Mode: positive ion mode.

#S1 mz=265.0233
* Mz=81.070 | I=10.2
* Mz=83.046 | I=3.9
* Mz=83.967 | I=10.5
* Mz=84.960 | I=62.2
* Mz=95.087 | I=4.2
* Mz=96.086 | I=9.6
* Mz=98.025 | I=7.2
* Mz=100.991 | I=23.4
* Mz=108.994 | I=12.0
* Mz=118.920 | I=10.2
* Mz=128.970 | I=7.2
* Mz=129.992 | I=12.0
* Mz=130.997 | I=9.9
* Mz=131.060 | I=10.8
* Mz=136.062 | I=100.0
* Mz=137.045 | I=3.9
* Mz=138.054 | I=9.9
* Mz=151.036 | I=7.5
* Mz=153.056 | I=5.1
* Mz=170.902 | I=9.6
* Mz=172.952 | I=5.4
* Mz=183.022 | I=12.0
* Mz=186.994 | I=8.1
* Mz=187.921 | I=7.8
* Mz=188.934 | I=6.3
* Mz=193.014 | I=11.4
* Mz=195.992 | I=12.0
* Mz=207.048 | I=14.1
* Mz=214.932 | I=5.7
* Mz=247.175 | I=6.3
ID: Mass differences fit C6H12O6 to 84.960. Fragments with one fitting formula: 98.025 C4H4NO2+. Formula: undetermined. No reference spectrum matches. Retention 69 s.

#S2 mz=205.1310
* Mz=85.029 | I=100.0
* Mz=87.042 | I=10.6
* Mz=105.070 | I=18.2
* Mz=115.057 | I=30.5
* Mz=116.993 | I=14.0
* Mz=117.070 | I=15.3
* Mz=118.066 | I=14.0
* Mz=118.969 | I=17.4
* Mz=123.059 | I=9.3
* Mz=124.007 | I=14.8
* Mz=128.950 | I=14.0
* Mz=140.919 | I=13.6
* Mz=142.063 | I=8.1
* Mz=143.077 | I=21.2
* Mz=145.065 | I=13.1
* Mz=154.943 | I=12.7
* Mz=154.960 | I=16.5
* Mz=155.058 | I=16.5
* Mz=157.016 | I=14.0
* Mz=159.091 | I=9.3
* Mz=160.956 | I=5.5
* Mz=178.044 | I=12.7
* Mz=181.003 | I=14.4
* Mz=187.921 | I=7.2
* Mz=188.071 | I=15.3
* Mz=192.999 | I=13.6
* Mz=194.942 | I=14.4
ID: Formula: undetermined. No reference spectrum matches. Retention 62 s.

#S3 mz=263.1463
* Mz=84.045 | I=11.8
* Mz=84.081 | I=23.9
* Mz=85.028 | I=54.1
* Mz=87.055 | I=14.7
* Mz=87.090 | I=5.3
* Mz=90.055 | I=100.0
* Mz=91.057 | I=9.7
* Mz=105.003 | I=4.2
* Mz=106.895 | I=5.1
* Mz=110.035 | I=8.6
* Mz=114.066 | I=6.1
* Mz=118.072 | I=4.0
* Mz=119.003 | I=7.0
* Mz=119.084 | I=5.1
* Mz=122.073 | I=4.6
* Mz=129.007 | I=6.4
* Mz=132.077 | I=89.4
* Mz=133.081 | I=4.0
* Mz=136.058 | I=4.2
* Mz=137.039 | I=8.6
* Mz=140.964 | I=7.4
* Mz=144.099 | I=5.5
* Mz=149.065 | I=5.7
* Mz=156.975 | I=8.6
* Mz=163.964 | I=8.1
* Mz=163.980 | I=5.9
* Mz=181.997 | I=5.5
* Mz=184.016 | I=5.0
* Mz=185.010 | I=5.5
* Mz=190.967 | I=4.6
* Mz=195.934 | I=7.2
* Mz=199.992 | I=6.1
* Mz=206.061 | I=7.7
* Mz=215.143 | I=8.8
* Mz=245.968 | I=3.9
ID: Likely Creatine, CN(CC(=O)O)C(=N)N (C4H9N3O2, [2M+H]+). Class: Carboxylic acids and derivatives. This ion alone may not settle the call. Estimated probability 0.77. Retention 26 s.
Peak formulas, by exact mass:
- m/z 132.077 C4H10N3O2+
- m/z 114.066 C4H8N3O+ from *C(=O)CN(C)C(=N)N
- m/z 110.035 C4H4N3O+
- m/z 90.055 C3H8NO2+
- m/z 85.028 C4H5O2+
- m/z 84.081 C5H10N+
- m/z 84.045 C4H6NO+

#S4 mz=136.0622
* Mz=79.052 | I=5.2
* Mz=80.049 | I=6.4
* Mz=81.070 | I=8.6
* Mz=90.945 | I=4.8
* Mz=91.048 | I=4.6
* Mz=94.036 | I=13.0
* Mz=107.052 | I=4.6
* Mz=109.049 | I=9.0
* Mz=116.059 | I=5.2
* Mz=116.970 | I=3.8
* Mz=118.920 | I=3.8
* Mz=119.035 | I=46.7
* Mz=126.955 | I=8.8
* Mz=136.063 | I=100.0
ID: Composition C5H6N5+; not identified further. A better scan would help confirm this. Retention 141 s.

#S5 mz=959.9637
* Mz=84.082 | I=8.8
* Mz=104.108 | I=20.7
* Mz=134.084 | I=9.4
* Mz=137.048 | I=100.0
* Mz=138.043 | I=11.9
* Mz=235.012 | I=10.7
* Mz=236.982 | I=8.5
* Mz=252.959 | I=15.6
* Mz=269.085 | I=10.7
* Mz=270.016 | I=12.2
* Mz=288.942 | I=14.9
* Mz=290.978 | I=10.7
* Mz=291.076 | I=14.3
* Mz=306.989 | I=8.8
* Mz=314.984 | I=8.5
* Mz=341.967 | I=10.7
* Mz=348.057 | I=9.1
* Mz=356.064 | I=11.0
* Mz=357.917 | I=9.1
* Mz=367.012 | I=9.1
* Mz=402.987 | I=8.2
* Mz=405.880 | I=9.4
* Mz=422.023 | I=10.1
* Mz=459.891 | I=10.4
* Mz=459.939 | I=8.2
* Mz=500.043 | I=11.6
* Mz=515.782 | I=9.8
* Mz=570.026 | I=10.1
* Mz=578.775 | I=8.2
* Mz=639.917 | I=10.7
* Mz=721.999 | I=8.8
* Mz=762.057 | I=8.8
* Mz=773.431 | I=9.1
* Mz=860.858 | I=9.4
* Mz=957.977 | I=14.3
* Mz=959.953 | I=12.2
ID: Fragments with one fitting formula: 104.108 C5H14NO+, 84.082 C5H10N+. Commonly read as 104.108 (choline), though other structures fit. Formula: undetermined. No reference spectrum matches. Retention 48 s.

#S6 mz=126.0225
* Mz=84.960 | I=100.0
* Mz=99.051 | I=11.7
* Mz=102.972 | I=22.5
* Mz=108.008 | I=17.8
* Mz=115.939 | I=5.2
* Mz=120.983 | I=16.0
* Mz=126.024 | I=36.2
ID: Best ion formula, uncertain: C2H8NO3S+. A better scan would help confirm this. Much of the strong signal is not assigned to this ion. Retention 14 s.

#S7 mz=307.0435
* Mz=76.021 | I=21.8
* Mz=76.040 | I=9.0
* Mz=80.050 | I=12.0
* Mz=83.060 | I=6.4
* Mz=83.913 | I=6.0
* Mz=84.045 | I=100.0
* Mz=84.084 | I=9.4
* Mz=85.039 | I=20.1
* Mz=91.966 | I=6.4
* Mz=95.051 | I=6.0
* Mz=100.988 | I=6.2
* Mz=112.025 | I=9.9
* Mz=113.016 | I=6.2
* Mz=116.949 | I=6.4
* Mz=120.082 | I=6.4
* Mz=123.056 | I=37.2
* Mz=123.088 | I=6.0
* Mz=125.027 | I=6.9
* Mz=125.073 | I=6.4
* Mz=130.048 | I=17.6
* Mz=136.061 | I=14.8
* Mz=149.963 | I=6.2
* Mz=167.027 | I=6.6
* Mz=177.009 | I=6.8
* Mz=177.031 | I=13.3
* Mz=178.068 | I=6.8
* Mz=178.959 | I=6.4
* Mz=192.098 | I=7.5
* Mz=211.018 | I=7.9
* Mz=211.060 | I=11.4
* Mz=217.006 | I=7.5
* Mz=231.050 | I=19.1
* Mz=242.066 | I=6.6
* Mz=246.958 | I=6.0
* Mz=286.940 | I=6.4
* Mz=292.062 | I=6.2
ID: Fragments with one fitting formula: 85.039 C3H5N2O+, 84.045 C4H6NO+, 83.060 C4H7N2+, 80.050 C5H6N+, 76.040 C2H6NO2+. Commonly read as 84.045 (glutamate or glutamine fragment), though other structures fit. Formula: undetermined. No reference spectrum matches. Retention 50 s.

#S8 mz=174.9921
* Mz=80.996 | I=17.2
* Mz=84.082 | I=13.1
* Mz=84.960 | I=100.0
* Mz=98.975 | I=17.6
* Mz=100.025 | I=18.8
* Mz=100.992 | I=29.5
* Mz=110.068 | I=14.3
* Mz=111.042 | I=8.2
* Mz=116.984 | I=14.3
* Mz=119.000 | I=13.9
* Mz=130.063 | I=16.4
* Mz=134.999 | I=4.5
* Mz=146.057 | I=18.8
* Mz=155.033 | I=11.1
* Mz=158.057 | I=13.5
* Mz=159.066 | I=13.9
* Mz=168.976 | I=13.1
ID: Mass differences fit C2H2O3 to 100.992. Formula: undetermined. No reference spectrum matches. Retention 54 s.

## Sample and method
Source: Mus musculus
Acquired on: maXis
Material: heart tissue
Health: uninfected control
Data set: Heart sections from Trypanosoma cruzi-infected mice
Keywords: Trypanosoma cruzi, Chagas disease, heart sections, cell culture, parasite, acute
Repository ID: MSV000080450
